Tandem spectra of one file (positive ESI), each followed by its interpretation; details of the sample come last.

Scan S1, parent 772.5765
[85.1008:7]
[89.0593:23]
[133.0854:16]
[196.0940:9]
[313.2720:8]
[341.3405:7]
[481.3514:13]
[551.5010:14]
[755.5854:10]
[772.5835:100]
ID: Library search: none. Formula: undetermined. Low-mass fragments fit 133.0854 C6H13O3+, 89.0593 C4H9O2+, 85.1008 C6H13+. Possible markers: 133.0854 (polyethylene glycol unit), 89.0593 (polyethylene glycol unit). The spectrum may be mixed. Elutes at 8.4 min. Energy setting: 35.

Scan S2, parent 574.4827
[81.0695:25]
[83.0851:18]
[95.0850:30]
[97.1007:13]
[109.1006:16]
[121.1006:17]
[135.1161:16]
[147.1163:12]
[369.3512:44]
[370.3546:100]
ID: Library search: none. Formula: undetermined. Low-mass fragments fit 147.1163 C11H15+, 135.1161 C10H15+, 121.1006 C9H13+, 109.1006 C8H13+, 97.1007 C7H13+, 95.0850 C7H11+, 83.0851 C6H11+, 81.0695 C6H9+. Elutes at 8.4 min. Energy setting: 35.

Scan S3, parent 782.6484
[227.1273:43] "C12H19O4+"
[339.2889:32] "C21H39O3+"
[482.3547:35]
[483.3620:39]
[509.3828:59] "C30H53O6+"
[510.3867:36]
[511.3932:43]
[549.4872:41] "C35H65O4+"
[577.5155:100] "C37H69O4+"
[747.6068:67]
ID: Ion formula probably C46H88NO8+. Elutes at 8.4 min. Energy setting: 35.

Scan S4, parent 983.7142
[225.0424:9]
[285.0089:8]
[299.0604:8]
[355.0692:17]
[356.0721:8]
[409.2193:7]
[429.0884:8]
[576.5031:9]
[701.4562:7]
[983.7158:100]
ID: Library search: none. Formula: undetermined. The spectrum may be mixed. Elutes at 8.4 min. Energy setting: 35.

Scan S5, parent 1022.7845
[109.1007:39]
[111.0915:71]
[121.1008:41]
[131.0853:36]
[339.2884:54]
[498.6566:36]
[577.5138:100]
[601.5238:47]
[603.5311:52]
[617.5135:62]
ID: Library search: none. Formula: undetermined. Low-mass fragments fit 131.0853 C10H11+, 121.1008 C9H13+, 111.0915 C6H11N2+, 109.1007 C8H13+. Elutes at 8.4 min. Energy setting: 35.

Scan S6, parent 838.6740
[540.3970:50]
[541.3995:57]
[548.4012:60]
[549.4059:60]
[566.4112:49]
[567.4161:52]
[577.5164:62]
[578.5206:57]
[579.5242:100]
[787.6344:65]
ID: Ion formula C49H92NO9+; adduct and structure open. A better scan would help confirm this. Elutes at 8.4 min. Energy setting: 35.

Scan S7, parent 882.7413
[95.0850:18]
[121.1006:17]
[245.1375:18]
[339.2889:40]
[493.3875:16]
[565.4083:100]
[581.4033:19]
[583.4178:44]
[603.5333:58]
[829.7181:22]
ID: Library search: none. Formula: undetermined. Low-mass fragments fit 121.1006 C9H13+, 95.0850 C7H11+. The spectrum may be mixed. Elutes at 8.4 min. Energy setting: 35.

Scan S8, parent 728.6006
[83.0853:8] "C6H11+"
[95.0853:10] "C7H11+"
[97.1009:17] "C7H13+"
[125.0957:20] "C8H13O+"
[189.1116:20] "C9H17O4+"
[227.1272:74] "C12H19O4+"
[455.3361:100] "C26H47O6+"
[483.3673:42] "C28H51O6+"
[523.4708:50] "C33H63O4+"
[693.5641:71] "C42H77O7+ (loss of H2O + NH3)"
ID: Ion formula probably C42H82NO8+. Elutes at 8.4 min. Energy setting: 35.

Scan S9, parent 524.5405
[73.0282:7] "C3H5O2+"
[89.0594:30]
[133.0854:25]
[177.1117:13]
[256.2630:29] "C16H34NO+"
[268.2994:100] "C18H38N+"
[283.1748:10]
[286.3099:8] "C18H40NO+"
[506.5289:35] "C34H68NO+ (loss of H2O)"
[524.5397:37] "C34H70NO2+ (precursor)"
ID: Ion C34H70NO2+, likely [M+H]+ of C34H69NO2; structure open. A better scan would help confirm this. The spectrum may be mixed. Elutes at 8.5 min. Energy setting: 35.
Structure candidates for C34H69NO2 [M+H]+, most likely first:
- N-[(2S,3R)-3-hydroxyoctadecan-2-yl]hexadecanamide, CCCCCCCCCCCCCCCC(=O)NC(C)C(O)CCCCCCCCCCCCCCC (30%)
- something else (70%)

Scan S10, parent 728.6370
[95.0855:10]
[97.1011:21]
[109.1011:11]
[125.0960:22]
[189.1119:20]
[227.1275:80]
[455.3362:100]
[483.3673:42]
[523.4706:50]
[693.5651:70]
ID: Ion formula probably C43H86NO7+. Some main peaks are unassigned, so the spectrum may be mixed. The spectrum may be mixed. Elutes at 8.5 min. Energy setting: 35.

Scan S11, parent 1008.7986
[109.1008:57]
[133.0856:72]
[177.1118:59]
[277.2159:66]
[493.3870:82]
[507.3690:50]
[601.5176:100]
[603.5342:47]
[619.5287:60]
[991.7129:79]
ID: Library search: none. Formula: undetermined. Low-mass fragments fit 133.0856 C6H13O3+, 109.1008 C8H13+. Possible markers: 133.0856 (polyethylene glycol unit). The spectrum may be mixed. Elutes at 8.5 min. Energy setting: 35.

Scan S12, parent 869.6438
[95.0851:8] "C7H11+"
[109.1006:6] "C8H13+"
[267.1191:6] "C12H20NaO5+"
[587.3901:6]
[587.4655:7] "C37H63O5+"
[589.4821:15] "C37H65O5+"
[604.5336:6]
[613.4813:13] "C39H65O5+"
[851.7105:6]
[869.6451:100] "C51H90NaO9+ (precursor)"
ID: Ion C51H90NaO9+, likely [M+Na]+ of C51H90O9; structure open. The spectrum may be mixed. Elutes at 8.5 min. Energy setting: 35.

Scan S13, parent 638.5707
[85.1008:17] "C6H13+"
[87.0437:22] "C4H7O2+"
[89.0594:100]
[90.0628:12]
[133.0856:64]
[177.1118:24]
[178.1148:12]
[221.1380:12]
[299.0611:18]
[603.5263:29]
ID: Ion C39H76NO5+, likely [M+NH4]+ of C39H72O5; structure open. The spectrum may be mixed. Elutes at 8.5 min. Energy setting: 35.

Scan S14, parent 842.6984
[95.0852:34] "C7H11+"
[109.1009:23] "C8H13+"
[313.2727:53] "C19H37O3+"
[339.2892:51] "C21H39O3+"
[424.0143:21]
[481.3543:22]
[569.4023:29]
[577.5180:100] "C37H69O4+"
[603.5342:31] "C39H71O4+"
[695.1545:20]
ID: Ion formula probably C49H97NO7P+. A better scan would help confirm this. Elutes at 8.5 min. Energy setting: 35.

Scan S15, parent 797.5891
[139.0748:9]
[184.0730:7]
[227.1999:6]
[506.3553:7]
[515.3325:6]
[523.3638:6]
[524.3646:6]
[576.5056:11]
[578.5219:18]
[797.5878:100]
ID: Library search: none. Formula: undetermined. The spectrum may be mixed. Elutes at 8.5 min. Energy setting: 35.

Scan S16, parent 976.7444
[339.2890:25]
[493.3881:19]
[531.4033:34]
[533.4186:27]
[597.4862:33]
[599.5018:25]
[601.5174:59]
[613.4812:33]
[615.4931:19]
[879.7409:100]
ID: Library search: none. Formula: undetermined. The spectrum may be mixed. Elutes at 8.5 min. Energy setting: 35.

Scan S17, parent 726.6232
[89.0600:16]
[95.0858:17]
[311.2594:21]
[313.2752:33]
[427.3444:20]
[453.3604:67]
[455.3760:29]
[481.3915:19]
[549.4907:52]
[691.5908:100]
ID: Ion formula probably C43H84NO7+. Elutes at 8.5 min. Energy setting: 35.

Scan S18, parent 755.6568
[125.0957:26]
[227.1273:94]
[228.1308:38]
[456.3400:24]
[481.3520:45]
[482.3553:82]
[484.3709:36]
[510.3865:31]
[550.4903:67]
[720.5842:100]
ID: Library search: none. Formula: undetermined. Low-mass fragments fit 125.0957 C8H13O+. The spectrum may be mixed. Elutes at 8.5 min. Energy setting: 35.

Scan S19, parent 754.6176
[125.0958:18] "C8H13O+"
[189.1118:21] "C9H17O4+"
[227.1274:96] "C12H19O4+"
[455.3367:26] "C26H47O6+"
[463.3418:30]
[481.3520:100] "C28H49O6+"
[483.3677:40] "C28H51O6+"
[509.3829:32] "C30H53O6+"
[549.4870:67] "C35H65O4+"
[719.5811:74] "C44H79O7+ (loss of H2O + NH3)"
ID: Ion formula probably C44H84NO8+. Elutes at 8.5 min. Energy setting: 35.

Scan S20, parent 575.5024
[81.0695:10] "C6H9+"
[83.0851:5] "C6H11+"
[85.1008:2] "C6H13+"
[93.0695:2] "C7H9+"
[95.0851:13] "C7H11+"
[97.1008:3] "C7H13+"
[109.1006:5] "C8H13+"
[121.1008:3] "C9H13+"
[263.2358:2] "C18H31O+"
[575.5018:100] "C37H67O4+ (precursor)"
ID: Ion formula probably C37H67O4+. This spectrum alone may not be enough to confirm it. Elutes at 8.5 min. Energy setting: 35.

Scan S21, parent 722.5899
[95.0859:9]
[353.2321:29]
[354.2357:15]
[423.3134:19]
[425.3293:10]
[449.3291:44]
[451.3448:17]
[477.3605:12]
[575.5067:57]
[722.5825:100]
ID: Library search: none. Formula: undetermined. Elutes at 8.5 min. Energy setting: 35.

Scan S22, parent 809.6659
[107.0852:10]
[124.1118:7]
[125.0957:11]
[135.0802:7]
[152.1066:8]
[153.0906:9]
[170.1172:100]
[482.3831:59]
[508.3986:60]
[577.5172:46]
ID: Tentatively the lipid HexCer 42:2;O3 (C48H91NO9, [M+H-H2O]+). The selected precursor is its M+1 isotope peak. The spectrum may be mixed. Elutes at 8.5 min. Energy setting: 35.

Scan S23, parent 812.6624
[124.9995:6] "C2H6O4P+"
[184.0730:100] "C5H15NO4P+"
ID: Tentatively the lipid SM 41:4;O2 (C46H87N2O6P, [M+NH4]+). Elutes at 8.5 min. Energy setting: 35.

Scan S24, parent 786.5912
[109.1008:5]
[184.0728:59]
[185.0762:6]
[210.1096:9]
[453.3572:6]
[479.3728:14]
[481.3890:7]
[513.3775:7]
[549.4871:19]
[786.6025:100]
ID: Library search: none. Formula: undetermined. Low-mass fragments fit 109.1008 C8H13+. The spectrum may be mixed. Elutes at 8.5 min. Energy setting: 35.

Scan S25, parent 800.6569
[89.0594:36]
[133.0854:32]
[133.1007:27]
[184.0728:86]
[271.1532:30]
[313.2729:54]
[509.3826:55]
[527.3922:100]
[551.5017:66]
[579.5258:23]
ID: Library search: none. Formula: undetermined. Low-mass fragments fit 133.1007 C10H13+, 133.0854 C6H13O3+, 89.0594 C4H9O2+. Possible markers: 133.0854 (polyethylene glycol unit), 89.0594 (polyethylene glycol unit). The spectrum may be mixed. Elutes at 8.5 min. Energy setting: 35.

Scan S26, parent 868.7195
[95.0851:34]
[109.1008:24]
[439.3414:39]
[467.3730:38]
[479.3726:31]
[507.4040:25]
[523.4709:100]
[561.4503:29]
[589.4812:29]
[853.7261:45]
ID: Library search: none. Formula: undetermined. Low-mass fragments fit 109.1008 C8H13+, 95.0851 C7H11+. Elutes at 8.5 min. Energy setting: 35.

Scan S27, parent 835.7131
[89.0594:13]
[107.0853:8] "C8H11+"
[125.0957:8] "C8H13O+"
[133.0856:13]
[153.0904:7] "C9H13O2+"
[170.1172:73] "C9H16NO2+"
[177.1118:8]
[339.2886:8] "C21H39O3+"
[508.3986:100] "C30H54NO5+"
[603.5330:36] "C39H71O4+"
ID: Ion formula probably C50H95N2O7+. The spectrum may be mixed. Elutes at 8.5 min. Energy setting: 35.

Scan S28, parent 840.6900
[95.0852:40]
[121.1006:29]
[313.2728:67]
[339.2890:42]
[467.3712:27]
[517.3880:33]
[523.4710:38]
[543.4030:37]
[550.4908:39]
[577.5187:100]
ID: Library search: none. Formula: undetermined. Low-mass fragments fit 121.1006 C9H13+, 95.0852 C7H11+. Elutes at 8.5 min. Energy setting: 35.

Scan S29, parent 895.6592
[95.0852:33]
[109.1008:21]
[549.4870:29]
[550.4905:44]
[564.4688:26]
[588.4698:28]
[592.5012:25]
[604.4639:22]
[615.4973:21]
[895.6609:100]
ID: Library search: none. Formula: undetermined. Low-mass fragments fit 109.1008 C8H13+, 95.0852 C7H11+. The spectrum may be mixed. Elutes at 8.5 min. Energy setting: 35.

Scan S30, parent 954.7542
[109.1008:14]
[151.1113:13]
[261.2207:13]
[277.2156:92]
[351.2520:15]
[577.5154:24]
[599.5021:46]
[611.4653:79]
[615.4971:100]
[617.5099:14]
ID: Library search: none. Formula: undetermined. Low-mass fragments fit 151.1113 C10H15O+, 109.1008 C8H13+. Elutes at 8.6 min. Energy setting: 35.

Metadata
MS platform: Obitrap ID-X Tribrid
Study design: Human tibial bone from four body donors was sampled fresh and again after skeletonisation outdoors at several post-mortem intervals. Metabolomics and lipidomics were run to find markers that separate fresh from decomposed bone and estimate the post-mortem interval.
Run details: run type: pooled QC; method: reversed-phase C18, positive ESI, lipidomics; material: Bone
Data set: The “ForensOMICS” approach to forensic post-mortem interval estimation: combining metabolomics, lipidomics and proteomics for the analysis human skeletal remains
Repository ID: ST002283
